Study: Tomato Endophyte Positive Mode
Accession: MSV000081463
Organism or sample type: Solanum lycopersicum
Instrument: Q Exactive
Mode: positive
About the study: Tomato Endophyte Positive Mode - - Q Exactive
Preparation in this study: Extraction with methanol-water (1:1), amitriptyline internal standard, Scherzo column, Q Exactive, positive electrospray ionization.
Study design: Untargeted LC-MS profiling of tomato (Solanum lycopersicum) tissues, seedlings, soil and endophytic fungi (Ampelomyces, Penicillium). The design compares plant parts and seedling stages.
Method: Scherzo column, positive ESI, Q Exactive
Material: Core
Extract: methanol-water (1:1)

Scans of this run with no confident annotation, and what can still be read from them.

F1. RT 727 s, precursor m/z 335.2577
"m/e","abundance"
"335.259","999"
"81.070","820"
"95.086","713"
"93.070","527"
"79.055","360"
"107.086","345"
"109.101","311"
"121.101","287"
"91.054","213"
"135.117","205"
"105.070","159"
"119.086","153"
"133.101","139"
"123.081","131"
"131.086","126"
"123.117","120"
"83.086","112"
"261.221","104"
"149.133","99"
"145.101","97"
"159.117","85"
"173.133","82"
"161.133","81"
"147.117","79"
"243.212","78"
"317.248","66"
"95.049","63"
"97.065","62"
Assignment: Tentatively the lipid MG 18:3 (C21H36O4, [M+H-H2O]+). Confidence 0.69.
Fragment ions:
  m/z 79.055 C6H7+
  m/z 81.070 C6H9+
  m/z 83.086 C6H11+
  m/z 91.054 C7H7+
  m/z 93.070 C7H9+
  m/z 95.049 C6H7O+
  m/z 95.086 C7H11+
  m/z 97.065 C6H9O+
  m/z 105.070 C8H9+
  m/z 107.086 C8H11+
  m/z 109.101 C8H13+
  m/z 119.086 C9H11+
  m/z 121.101 C9H13+
  m/z 123.081 C8H11O+
  m/z 123.117 C9H15+
  m/z 131.086 C10H11+
  m/z 133.101 C10H13+
  m/z 135.117 C10H15+
  m/z 145.101 C11H13+
  m/z 147.117 C11H15+
  m/z 149.133 C11H17+
  m/z 159.117 C12H15+
  m/z 161.133 C12H17+
  m/z 173.133 C13H17+
  m/z 243.212 C18H27+ (C3H8O3 lost)
  m/z 261.221 C18H29O+ (C3H6O2 lost)
  m/z 317.248 C21H33O2+ (H2O lost)
  m/z 335.259 C21H35O3+ precursor

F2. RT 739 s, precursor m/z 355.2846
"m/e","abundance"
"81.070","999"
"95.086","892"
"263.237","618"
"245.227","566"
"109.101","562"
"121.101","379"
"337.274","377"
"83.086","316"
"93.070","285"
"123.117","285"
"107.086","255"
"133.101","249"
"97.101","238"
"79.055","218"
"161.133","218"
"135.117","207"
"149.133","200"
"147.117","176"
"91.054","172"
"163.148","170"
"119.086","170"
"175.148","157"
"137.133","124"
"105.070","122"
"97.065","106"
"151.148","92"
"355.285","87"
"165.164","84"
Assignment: C21H39O4+; most likely C21H38O4 as [M+H]+. No structure assigned. Confidence 0.96.
Fragment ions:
  m/z 79.055 C6H7+
  m/z 81.070 C6H9+
  m/z 83.086 C6H11+
  m/z 91.054 C7H7+
  m/z 93.070 C7H9+
  m/z 95.086 C7H11+
  m/z 97.065 C6H9O+
  m/z 97.101 C7H13+
  m/z 105.070 C8H9+
  m/z 107.086 C8H11+
  m/z 109.101 C8H13+
  m/z 119.086 C9H11+
  m/z 121.101 C9H13+
  m/z 123.117 C9H15+
  m/z 133.101 C10H13+
  m/z 135.117 C10H15+
  m/z 137.133 C10H17+
  m/z 147.117 C11H15+
  m/z 149.133 C11H17+
  m/z 151.148 C11H19+
  m/z 161.133 C12H17+
  m/z 163.148 C12H19+
  m/z 165.164 C12H21+
  m/z 175.148 C13H19+
  m/z 245.227 C18H29+
  m/z 263.237 C18H31O+ (C3H8O3 lost)
  m/z 337.274 C21H37O3+ (H2O lost)
  m/z 355.285 C21H39O4+ precursor

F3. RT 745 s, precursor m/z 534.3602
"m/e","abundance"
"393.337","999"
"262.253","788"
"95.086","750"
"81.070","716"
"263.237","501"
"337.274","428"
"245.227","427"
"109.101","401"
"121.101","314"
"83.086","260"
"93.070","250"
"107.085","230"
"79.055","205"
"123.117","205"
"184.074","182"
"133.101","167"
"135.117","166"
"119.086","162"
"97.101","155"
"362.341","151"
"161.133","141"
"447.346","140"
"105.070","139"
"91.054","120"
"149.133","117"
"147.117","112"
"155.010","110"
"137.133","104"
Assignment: Small ions: 161.133 C12H17+, 149.133 C11H17+, 147.117 C11H15+, 137.133 C10H17+, 135.117 C10H15+, 133.101 C10H13+, 123.117 C9H15+, 121.101 C9H13+, 119.086 C9H11+, 109.101 C8H13+, 107.085 C8H11+, 105.070 C8H9+, 97.101 C7H13+, 95.086 C7H11+, 93.070 C7H9+, 91.054 C7H7+, 83.086 C6H11+, 81.070 C6H9+, 79.055 C6H7+. Ranked ion formulas (unconfirmed): C34H48NO4+ 0.19. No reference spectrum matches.

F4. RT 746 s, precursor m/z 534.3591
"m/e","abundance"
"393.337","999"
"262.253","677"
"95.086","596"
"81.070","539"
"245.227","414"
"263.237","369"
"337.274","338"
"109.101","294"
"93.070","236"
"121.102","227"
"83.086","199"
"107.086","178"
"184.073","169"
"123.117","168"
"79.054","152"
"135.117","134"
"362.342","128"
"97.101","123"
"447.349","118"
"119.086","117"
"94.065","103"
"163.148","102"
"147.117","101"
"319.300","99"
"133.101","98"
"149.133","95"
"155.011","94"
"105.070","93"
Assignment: Ranked ion formulas (unconfirmed): C34H48NO4+ 0.69. If C34H48NO4+: fragments: 337.274 C21H37O3+, 319.300 C22H39O+, 263.237 C18H31O+, 262.253 C18H32N+, 245.227 C18H29+, 163.148 C12H19+, 149.133 C11H17+, 147.117 C11H15+, 135.117 C10H15+, 133.101 C10H13+, 123.117 C9H15+, 121.102 C9H13+, 119.086 C9H11+, 109.101 C8H13+, 107.086 C8H11+, 105.070 C8H9+, 97.101 C7H13+, 95.086 C7H11+, 94.065 C6H8N+, 93.070 C7H9+, 83.086 C6H11+, 81.070 C6H9+, 79.054 C6H7+. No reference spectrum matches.

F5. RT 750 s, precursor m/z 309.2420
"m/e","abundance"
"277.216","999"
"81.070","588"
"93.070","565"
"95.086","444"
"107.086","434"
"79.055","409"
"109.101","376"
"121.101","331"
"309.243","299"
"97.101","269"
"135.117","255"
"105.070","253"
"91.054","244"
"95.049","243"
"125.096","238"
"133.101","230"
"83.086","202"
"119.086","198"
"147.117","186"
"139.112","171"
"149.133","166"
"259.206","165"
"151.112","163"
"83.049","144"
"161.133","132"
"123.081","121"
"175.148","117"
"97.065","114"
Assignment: Probably FA 18:3;O methyl ester, C19H32O3, as [M+H]+. Confidence 0.74.
Fragment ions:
  m/z 79.055 C6H7+
  m/z 81.070 C6H9+
  m/z 83.049 C5H7O+
  m/z 83.086 C6H11+
  m/z 91.054 C7H7+
  m/z 93.070 C7H9+
  m/z 95.049 C6H7O+
  m/z 95.086 C7H11+
  m/z 97.065 C6H9O+
  m/z 97.101 C7H13+
  m/z 105.070 C8H9+
  m/z 107.086 C8H11+
  m/z 109.101 C8H13+
  m/z 119.086 C9H11+
  m/z 121.101 C9H13+
  m/z 123.081 C8H11O+
  m/z 125.096 C8H13O+
  m/z 133.101 C10H13+
  m/z 135.117 C10H15+
  m/z 139.112 C9H15O+
  m/z 147.117 C11H15+
  m/z 149.133 C11H17+
  m/z 151.112 C10H15O+
  m/z 161.133 C12H17+
  m/z 175.148 C13H19+
  m/z 259.206 C18H27O+ (CH6O2 lost)
  m/z 277.216 C18H29O2+ (CH4O lost)
  m/z 309.243 C19H33O3+ precursor

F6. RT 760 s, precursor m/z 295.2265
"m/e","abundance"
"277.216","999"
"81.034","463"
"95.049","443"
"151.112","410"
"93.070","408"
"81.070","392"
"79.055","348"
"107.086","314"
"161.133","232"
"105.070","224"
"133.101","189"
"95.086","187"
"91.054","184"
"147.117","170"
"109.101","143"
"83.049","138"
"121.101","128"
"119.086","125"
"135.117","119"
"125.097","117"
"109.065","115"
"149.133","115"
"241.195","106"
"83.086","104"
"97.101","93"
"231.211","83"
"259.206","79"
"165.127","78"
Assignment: Tentatively the lipid FA 18:3;O (C18H30O3, [M+H]+). Confidence 0.55.
Fragment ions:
  m/z 79.055 C6H7+
  m/z 81.034 C5H5O+
  m/z 81.070 C6H9+
  m/z 83.049 C5H7O+
  m/z 83.086 C6H11+
  m/z 91.054 C7H7+
  m/z 93.070 C7H9+
  m/z 95.049 C6H7O+
  m/z 95.086 C7H11+
  m/z 97.101 C7H13+
  m/z 105.070 C8H9+
  m/z 107.086 C8H11+
  m/z 109.065 C7H9O+
  m/z 109.101 C8H13+
  m/z 119.086 C9H11+
  m/z 121.101 C9H13+
  m/z 125.097 C8H13O+
  m/z 133.101 C10H13+
  m/z 135.117 C10H15+
  m/z 147.117 C11H15+
  m/z 149.133 C11H17+
  m/z 151.112 C10H15O+
  m/z 161.133 C12H17+
  m/z 165.127 C11H17O+
  m/z 231.211 C17H27+ (CH2O2 + H2O lost)
  m/z 241.195 C18H25+ (3 H2O lost)
  m/z 259.206 C18H27O+ (2 H2O lost)
  m/z 277.216 C18H29O2+ (H2O lost)

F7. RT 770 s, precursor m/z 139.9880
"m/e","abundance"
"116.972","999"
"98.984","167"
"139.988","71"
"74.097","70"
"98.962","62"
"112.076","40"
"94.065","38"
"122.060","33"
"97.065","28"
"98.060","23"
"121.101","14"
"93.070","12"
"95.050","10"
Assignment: Reads as inorganic or metal-containing ion. Confidence 0.80.

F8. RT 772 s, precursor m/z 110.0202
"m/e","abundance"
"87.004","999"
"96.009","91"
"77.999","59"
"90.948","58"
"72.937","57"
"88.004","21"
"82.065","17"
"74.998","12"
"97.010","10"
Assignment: Reads as magnesium adduct ion (MgC2H4N3O+). Confidence 0.92.

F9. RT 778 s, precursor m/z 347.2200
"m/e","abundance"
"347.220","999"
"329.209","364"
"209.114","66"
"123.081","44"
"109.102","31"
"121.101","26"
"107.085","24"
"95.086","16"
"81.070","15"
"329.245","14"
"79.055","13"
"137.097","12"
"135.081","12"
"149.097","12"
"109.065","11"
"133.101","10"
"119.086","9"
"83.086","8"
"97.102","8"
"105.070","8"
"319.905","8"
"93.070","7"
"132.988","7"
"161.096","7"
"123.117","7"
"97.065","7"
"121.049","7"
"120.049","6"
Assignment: Best ion formula, uncertain: C19H32NaO4+. This ion alone may not settle the call. Confidence 0.85.
Fragment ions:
  m/z 81.070 C6H9+
  m/z 95.086 C7H11+
  m/z 107.085 C8H11+
  m/z 109.102 C8H13+
  m/z 121.101 C9H13+
  m/z 123.081 C8H11O+
  m/z 209.114 C10H18NaO3+
  m/z 329.209 C19H30NaO3+ (H2O lost)
  m/z 347.220 C19H32NaO4+ precursor

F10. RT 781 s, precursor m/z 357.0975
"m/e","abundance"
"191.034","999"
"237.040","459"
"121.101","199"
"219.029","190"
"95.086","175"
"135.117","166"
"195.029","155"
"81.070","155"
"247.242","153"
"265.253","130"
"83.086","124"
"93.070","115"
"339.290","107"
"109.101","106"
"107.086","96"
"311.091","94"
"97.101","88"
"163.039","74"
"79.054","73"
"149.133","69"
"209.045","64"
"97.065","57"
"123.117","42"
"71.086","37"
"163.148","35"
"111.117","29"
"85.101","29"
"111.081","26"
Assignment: Best ion formula, uncertain: C19H17O7+. Confidence 0.82.
Candidates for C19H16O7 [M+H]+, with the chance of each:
  COc1cc(C2CC(=O)Oc3cc4c(cc32)OCO4)cc2c1OCCO2 (21%)
  something else (79%)
Fragment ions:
  m/z 79.054 C6H7+
  m/z 81.070 C6H9+
  m/z 93.070 C7H9+
  m/z 95.086 C7H11+
  m/z 97.065 C6H9O+
  m/z 107.086 C8H11+
  m/z 163.039 C9H7O3+
  m/z 191.034 C10H7O4+
  m/z 195.029 C9H7O5+
  m/z 209.045 C10H9O5+
  m/z 219.029 C11H7O5+
  m/z 237.040 C11H9O6+
  m/z 311.091 C18H15O5+ (CH2O2 lost)

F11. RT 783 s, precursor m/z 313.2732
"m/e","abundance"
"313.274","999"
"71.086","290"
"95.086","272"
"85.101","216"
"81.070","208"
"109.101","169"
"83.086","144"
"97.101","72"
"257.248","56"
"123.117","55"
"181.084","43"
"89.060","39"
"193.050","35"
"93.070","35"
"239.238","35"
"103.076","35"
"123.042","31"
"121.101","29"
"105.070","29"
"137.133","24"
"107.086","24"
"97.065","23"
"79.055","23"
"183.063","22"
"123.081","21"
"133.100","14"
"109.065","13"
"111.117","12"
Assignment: Probably MG 16:0, C19H38O4, as [M+H-H2O]+. Confidence 0.77.
Fragment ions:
  m/z 71.086 C5H11+
  m/z 79.055 C6H7+
  m/z 81.070 C6H9+
  m/z 83.086 C6H11+
  m/z 85.101 C6H13+
  m/z 93.070 C7H9+
  m/z 95.086 C7H11+
  m/z 97.065 C6H9O+
  m/z 97.101 C7H13+
  m/z 103.076 C5H11O2+
  m/z 105.070 C8H9+
  m/z 107.086 C8H11+
  m/z 109.065 C7H9O+
  m/z 109.101 C8H13+
  m/z 111.117 C8H15+
  m/z 121.101 C9H13+
  m/z 123.081 C8H11O+
  m/z 123.117 C9H15+
  m/z 137.133 C10H17+
  m/z 239.238 C16H31O+ (C3H6O2 lost)
  m/z 257.248 C16H33O2+ (C3H4O lost)
  m/z 313.274 C19H37O3+ precursor

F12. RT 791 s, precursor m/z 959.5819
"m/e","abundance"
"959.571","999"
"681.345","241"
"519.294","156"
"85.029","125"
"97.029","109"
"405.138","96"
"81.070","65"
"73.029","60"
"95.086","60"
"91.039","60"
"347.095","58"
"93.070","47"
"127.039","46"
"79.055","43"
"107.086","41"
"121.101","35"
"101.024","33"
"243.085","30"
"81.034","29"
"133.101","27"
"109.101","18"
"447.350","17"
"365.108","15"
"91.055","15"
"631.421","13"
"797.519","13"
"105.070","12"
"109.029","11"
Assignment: Small ions: 133.101 C10H13+, 127.039 C6H7O3+, 121.101 C9H13+, 109.101 C8H13+, 107.086 C8H11+, 105.070 C8H9+, 101.024 C4H5O3+, 97.029 C5H5O2+, 95.086 C7H11+, 93.070 C7H9+, 91.055 C7H7+, 91.039 C3H7O3+, 85.029 C4H5O2+, 81.070 C6H9+, 81.034 C5H5O+, 79.055 C6H7+, 73.029 C3H5O2+. Formula: undetermined. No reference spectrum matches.

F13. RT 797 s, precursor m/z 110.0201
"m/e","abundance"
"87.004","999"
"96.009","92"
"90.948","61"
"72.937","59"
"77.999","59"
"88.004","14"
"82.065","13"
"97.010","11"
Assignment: Reads as magnesium adduct ion (MgC2H4N3O+). Confidence 0.92.

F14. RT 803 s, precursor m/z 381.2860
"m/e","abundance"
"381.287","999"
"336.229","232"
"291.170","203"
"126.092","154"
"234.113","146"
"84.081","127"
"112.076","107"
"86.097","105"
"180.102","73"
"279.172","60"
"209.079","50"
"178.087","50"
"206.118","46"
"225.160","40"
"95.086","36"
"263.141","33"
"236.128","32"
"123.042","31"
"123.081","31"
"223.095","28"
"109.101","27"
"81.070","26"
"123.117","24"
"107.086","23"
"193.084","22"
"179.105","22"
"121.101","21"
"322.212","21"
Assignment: Neutral losses: C2H7N to 336.229. Small ions: 126.092 C7H12NO+, 123.117 C9H15+, 123.081 C8H11O+, 121.101 C9H13+, 112.076 C6H10NO+, 109.101 C8H13+, 107.086 C8H11+, 95.086 C7H11+, 86.097 C5H12N+, 84.081 C5H10N+, 81.070 C6H9+. Possible markers: 86.097 (leucine or isoleucine immonium), 84.081 (lysine or pipecolate immonium). Ranked ion formulas (unconfirmed): C20H37N4O3+ 0.09. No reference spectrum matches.

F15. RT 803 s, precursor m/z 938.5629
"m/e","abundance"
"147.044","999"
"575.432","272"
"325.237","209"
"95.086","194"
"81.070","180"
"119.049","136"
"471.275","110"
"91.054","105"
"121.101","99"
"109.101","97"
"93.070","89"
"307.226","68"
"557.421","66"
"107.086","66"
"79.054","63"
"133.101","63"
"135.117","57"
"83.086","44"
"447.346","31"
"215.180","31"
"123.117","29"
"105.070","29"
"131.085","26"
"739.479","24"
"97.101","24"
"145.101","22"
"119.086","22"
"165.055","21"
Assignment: Small ions: 135.117 C10H15+, 133.101 C10H13+, 121.101 C9H13+, 109.101 C8H13+, 107.086 C8H11+, 95.086 C7H11+, 93.070 C7H9+, 91.054 C7H7+, 81.070 C6H9+, 79.054 C6H7+. Formula: undetermined. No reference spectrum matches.

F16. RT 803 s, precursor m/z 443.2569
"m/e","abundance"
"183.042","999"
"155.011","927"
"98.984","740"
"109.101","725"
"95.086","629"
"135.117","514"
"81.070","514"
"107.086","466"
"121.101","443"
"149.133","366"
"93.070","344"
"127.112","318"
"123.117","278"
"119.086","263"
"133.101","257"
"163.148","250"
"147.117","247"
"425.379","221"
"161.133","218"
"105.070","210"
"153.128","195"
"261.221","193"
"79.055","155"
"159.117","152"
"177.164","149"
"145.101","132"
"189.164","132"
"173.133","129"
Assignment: Best ion formula, uncertain: C23H40O6P+. This ion alone may not settle the call. Confidence 0.70.
Fragment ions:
  m/z 79.055 C6H7+
  m/z 81.070 C6H9+
  m/z 93.070 C7H9+
  m/z 95.086 C7H11+
  m/z 98.984 H4O4P+
  m/z 105.070 C8H9+
  m/z 107.086 C8H11+
  m/z 109.101 C8H13+
  m/z 119.086 C9H11+
  m/z 121.101 C9H13+
  m/z 123.117 C9H15+
  m/z 127.112 C8H15O+
  m/z 133.101 C10H13+
  m/z 135.117 C10H15+
  m/z 145.101 C11H13+
  m/z 147.117 C11H15+
  m/z 149.133 C11H17+
  m/z 153.128 C10H17O+
  m/z 155.011 C3H8O5P+
  m/z 159.117 C12H15+
  m/z 161.133 C12H17+
  m/z 163.148 C12H19+
  m/z 173.133 C13H17+
  m/z 177.164 C13H21+
  m/z 183.042 C5H12O5P+
  m/z 189.164 C14H21+
  m/z 261.221 C18H29O+

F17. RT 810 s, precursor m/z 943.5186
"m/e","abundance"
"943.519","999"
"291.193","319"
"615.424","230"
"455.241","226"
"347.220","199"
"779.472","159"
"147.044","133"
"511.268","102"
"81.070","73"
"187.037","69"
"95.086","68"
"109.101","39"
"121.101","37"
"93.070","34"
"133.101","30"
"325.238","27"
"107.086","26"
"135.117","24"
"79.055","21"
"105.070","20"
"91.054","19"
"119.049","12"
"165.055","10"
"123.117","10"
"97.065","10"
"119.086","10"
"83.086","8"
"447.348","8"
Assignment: Small ions: 135.117 C10H15+, 133.101 C10H13+, 121.101 C9H13+, 109.101 C8H13+, 107.086 C8H11+, 105.070 C8H9+, 95.086 C7H11+, 93.070 C7H9+, 91.054 C7H7+, 81.070 C6H9+, 79.055 C6H7+. Formula: undetermined. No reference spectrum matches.

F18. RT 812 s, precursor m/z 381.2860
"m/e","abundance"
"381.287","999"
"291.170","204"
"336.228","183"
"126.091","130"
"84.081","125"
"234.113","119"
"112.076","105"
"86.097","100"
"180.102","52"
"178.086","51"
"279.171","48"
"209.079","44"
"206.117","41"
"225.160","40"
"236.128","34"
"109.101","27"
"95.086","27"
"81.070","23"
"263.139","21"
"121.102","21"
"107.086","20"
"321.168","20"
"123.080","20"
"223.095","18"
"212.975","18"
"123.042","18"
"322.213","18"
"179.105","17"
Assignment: Neutral losses: C2H7N to 336.228. Small ions: 126.091 C7H12NO+, 123.080 C8H11O+, 121.102 C9H13+, 112.076 C6H10NO+, 109.101 C8H13+, 107.086 C8H11+, 95.086 C7H11+, 86.097 C5H12N+, 84.081 C5H10N+, 81.070 C6H9+. Possible markers: 86.097 (leucine or isoleucine immonium), 84.081 (lysine or pipecolate immonium). Ranked ion formulas (unconfirmed): C20H37N4O3+ 0.15. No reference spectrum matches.

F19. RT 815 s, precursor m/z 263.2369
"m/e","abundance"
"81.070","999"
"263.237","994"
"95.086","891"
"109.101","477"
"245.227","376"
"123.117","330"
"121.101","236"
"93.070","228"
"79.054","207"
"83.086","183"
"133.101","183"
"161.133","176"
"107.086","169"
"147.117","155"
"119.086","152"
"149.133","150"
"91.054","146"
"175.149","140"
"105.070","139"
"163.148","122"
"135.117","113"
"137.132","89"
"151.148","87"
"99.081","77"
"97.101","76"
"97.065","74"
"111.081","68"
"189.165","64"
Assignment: Composition C18H31O+; not identified further. Likely class: Fatty Acyls. Confidence 1.00.
Fragment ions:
  m/z 79.054 C6H7+
  m/z 81.070 C6H9+
  m/z 83.086 C6H11+
  m/z 91.054 C7H7+
  m/z 93.070 C7H9+
  m/z 95.086 C7H11+
  m/z 97.065 C6H9O+
  m/z 97.101 C7H13+
  m/z 99.081 C6H11O+
  m/z 105.070 C8H9+
  m/z 107.086 C8H11+
  m/z 109.101 C8H13+
  m/z 111.081 C7H11O+
  m/z 119.086 C9H11+
  m/z 121.101 C9H13+
  m/z 123.117 C9H15+
  m/z 133.101 C10H13+
  m/z 135.117 C10H15+
  m/z 137.132 C10H17+
  m/z 147.117 C11H15+
  m/z 149.133 C11H17+
  m/z 151.148 C11H19+
  m/z 161.133 C12H17+
  m/z 163.148 C12H19+
  m/z 175.149 C13H19+ (C5H12O lost)
  m/z 189.165 C14H21+ (C4H10O lost)
  m/z 245.227 C18H29+ (H2O lost)
  m/z 263.237 C18H31O+ precursor
